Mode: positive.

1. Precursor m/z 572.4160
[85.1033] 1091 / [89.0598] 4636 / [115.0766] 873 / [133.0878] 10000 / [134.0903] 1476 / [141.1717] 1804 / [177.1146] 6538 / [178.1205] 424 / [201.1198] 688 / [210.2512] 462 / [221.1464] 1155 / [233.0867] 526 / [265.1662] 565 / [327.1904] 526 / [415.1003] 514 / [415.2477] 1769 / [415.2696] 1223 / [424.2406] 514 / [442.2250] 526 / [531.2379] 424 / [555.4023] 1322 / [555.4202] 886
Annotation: Ion formula probably C31H58NO8+. Retention 9.6 min.
Assigned peaks: 115.0766 = C6H11O2+; 265.1662 = C12H25O6+; 415.2696 = C22H39O7+ (loss of C9H19NO)

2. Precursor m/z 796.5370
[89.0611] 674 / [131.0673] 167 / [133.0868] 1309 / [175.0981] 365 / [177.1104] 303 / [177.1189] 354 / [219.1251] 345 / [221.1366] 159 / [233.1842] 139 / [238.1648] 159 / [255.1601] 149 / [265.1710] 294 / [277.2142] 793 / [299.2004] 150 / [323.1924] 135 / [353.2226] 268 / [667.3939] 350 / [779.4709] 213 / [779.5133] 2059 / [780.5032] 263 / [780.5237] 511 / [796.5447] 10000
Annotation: Likely formula C40H74O14 ([M+NH4]+, ion C40H78NO14+). Retention 9.8 min.
Ranked candidates for C40H74O14 [M+NH4]+: Triton X-100.13, CC(C)(C)CC(C)(C)c1ccc(OCCOCCOCCOCCOCCOCCOCCOCCOCCOCCOCCOCCOCCO)cc1 47%; CCCCCCCCc1ccc(OCCOCCOCCOCCOCCOCCOCCOCCOCCOCCOCCOCCOCCO)cc1 13%; other 40%
Assigned peaks: 89.0611 = C4H9O2+; 133.0868 = C6H13O3+; 175.0981 = C8H15O4+; 177.1104 = C8H17O4+; 221.1366 = C10H21O5+; 238.1648 = C10H24NO5+; 255.1601 = C14H23O4+; 277.2142 = C18H29O2+; 299.2004 = C20H27O2+; 667.3939 = C32H59O14+ (loss of C8H19N); 779.5133 = C40H75O14+ (loss of NH3); 780.5032 = C39H74NO14+ (loss of CH4); 796.5447 = precursor

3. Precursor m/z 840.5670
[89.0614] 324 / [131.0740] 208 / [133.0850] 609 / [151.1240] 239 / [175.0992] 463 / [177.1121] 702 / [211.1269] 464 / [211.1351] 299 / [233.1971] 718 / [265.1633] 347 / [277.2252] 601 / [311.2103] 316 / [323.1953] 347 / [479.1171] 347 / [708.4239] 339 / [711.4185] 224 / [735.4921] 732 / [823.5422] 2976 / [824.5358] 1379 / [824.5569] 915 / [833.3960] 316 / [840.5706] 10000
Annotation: Ion formula probably C42H82NO15+. This scan alone may not settle the call. Retention 9.8 min.
Assigned peaks: 133.0850 = C6H13O3+; 177.1121 = C8H17O4+; 265.1633 = C12H25O6+; 711.4185 = C34H63O15+ (loss of C8H19N); 735.4921 = C38H71O13+ (loss of C4H11NO2); 823.5422 = C42H79O15+ (loss of NH3); 824.5358 = C41H78NO15+ (loss of CH4); 840.5706 = precursor

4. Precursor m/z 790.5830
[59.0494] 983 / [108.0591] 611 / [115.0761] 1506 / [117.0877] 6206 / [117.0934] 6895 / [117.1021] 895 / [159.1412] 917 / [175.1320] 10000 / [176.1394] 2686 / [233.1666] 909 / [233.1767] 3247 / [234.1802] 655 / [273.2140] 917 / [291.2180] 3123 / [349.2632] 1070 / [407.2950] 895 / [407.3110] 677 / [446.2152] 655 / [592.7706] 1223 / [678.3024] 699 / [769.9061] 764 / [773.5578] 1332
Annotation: [M+NH4]+ of C39H80O14; best candidate, uncertain: CC(O)COC(C)COC(C)COC(C)COC(C)COC(C)COC(C)COC(C)COC(C)COC(C)COC(C)COC(C)COC(C)CO. Retention 9.9 min.
Ranked candidates for C39H80O14 [M+NH4]+: CC(O)COC(C)COC(C)COC(C)COC(C)COC(C)COC(C)COC(C)COC(C)COC(C)COC(C)COC(C)COC(C)CO 58%; other 42%
Assigned peaks: 59.0494 = C3H7O+; 115.0761 = C6H11O2+; 175.1320 = C9H19O3+; 233.1767 = C12H25O4+; 291.2180 = C15H31O5+; 407.2950 = C28H39O2+; 773.5578 = C39H81O14+ (loss of NH3)

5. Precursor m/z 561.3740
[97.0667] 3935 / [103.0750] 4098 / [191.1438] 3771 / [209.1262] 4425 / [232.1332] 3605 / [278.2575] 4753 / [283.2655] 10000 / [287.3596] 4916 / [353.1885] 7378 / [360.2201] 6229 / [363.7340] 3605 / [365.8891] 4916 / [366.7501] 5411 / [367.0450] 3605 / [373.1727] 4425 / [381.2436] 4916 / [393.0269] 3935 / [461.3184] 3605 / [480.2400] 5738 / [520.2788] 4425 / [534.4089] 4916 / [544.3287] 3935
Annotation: Ion formula probably C31H54NaO7+. Another ion of the same compound would help confirm this. Retention 10.1 min.

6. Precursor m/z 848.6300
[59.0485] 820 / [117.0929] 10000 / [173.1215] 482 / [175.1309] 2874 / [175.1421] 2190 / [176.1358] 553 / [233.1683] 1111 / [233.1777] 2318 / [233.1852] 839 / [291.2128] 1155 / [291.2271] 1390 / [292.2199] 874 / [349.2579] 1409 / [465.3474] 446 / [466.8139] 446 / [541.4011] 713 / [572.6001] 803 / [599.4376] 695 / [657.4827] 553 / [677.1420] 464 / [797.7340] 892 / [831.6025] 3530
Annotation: Ion formula probably C42H90NO15+. Retention 10.3 min.

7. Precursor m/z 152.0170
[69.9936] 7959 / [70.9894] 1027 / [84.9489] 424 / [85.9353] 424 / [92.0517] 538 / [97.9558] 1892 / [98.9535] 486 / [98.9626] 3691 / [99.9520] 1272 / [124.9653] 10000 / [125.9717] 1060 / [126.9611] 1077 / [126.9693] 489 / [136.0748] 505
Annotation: Likely inorganic or metal-containing ion. Retention 10.8 min.

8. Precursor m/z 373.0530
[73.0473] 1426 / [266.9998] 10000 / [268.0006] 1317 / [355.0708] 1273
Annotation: Likely siloxane background ion. Retention 11.1 min.

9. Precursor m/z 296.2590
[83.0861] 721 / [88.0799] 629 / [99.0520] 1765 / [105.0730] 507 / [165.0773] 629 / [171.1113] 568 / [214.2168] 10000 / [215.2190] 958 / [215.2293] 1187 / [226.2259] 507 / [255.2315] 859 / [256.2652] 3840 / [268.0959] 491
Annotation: Ion formula probably C18H34NO2+. Retention 11.4 min.
Assigned peaks: 83.0861 = C6H11+; 214.2168 = C13H28NO+ (loss of C5H6O); 255.2315 = C16H31O2+ (loss of C2H3N)

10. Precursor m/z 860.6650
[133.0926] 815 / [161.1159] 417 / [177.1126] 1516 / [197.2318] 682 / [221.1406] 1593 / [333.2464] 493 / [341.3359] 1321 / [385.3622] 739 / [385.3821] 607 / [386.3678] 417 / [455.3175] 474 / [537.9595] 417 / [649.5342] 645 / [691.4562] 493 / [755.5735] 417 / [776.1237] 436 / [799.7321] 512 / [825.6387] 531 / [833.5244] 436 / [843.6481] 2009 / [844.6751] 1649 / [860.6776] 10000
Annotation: Ion formula probably C44H94NO14+. This scan alone may not settle the call. Retention 13.0 min.

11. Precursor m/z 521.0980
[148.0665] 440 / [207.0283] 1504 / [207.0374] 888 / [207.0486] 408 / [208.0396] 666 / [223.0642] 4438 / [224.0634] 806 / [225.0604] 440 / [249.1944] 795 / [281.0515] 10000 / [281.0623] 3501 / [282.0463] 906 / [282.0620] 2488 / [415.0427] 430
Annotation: Likely siloxane background ion. This scan alone may not settle the call. Retention 13.1 min.

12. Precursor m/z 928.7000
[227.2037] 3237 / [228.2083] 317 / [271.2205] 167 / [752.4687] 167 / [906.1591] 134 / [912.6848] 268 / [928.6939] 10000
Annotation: Ion formula probably C48H98NO15+. Retention 13.3 min.

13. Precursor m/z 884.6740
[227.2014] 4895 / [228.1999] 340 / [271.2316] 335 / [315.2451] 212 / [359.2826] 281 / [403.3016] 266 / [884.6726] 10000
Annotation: Likely CCCCCCCCCCCC(=O)OCCOCCOCCOCCOCCOCCOCCOCCOCCOCCOCCOC(=O)CCCCCCCCCCC or a close isomer (C46H90O14, [M+NH4]+). This scan alone may not settle the call. Retention 13.4 min.
Ranked candidates for C46H90O14 [M+NH4]+: CCCCCCCCCCCC(=O)OCCOCCOCCOCCOCCOCCOCCOCCOCCOCCOCCOC(=O)CCCCCCCCCCC 71%; other 29%
Assigned peaks: 227.2014 = C14H27O2+; 884.6726 = precursor

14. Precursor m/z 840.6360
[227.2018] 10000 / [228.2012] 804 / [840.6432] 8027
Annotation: Likely CCCCCCCCCCCC(=O)OCCOCCOCCOCCOCCOCCOCCOCCOCCOCCOC(=O)CCCCCCCCCCC or a close isomer (C44H86O13, [M+NH4]+). Retention 13.4 min.
Ranked candidates for C44H86O13 [M+NH4]+: CCCCCCCCCCCC(=O)OCCOCCOCCOCCOCCOCCOCCOCCOCCOCCOC(=O)CCCCCCCCCCC 76%; other 24%
Assigned peaks: 227.2018 = C14H27O2+; 840.6432 = precursor

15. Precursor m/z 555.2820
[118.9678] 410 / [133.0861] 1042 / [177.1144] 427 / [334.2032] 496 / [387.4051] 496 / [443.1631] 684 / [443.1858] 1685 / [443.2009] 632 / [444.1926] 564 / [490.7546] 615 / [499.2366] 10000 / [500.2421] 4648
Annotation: Ion formula probably C29H39N4O7+. The call may need more than this one scan. Retention 13.7 min.

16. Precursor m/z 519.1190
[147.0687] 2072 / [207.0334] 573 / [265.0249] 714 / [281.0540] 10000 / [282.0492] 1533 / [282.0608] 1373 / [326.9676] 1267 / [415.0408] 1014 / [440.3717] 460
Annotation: Likely siloxane background ion. Retention 14.6 min.

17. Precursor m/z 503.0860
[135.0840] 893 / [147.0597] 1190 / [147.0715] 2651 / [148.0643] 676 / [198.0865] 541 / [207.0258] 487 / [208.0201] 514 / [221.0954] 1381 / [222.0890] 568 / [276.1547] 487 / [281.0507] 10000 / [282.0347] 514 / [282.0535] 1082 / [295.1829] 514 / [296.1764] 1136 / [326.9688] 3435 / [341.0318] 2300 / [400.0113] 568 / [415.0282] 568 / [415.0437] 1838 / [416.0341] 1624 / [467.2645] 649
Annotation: Likely siloxane background ion. This scan alone may not settle the call. Retention 14.6 min.

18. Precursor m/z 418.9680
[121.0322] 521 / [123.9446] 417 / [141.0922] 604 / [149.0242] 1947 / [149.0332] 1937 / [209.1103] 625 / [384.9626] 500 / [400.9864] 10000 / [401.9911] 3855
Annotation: Likely inorganic or metal-containing ion. This scan alone may not settle the call. Retention 15.8 min.

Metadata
Source given for the study: cover crops
Preparation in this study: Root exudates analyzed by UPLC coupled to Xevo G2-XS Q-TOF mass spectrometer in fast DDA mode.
Material: root exudate
Dataset: CoverCrop RootExudates LCMS/MS DDA
Keywords: cover crops
Accession: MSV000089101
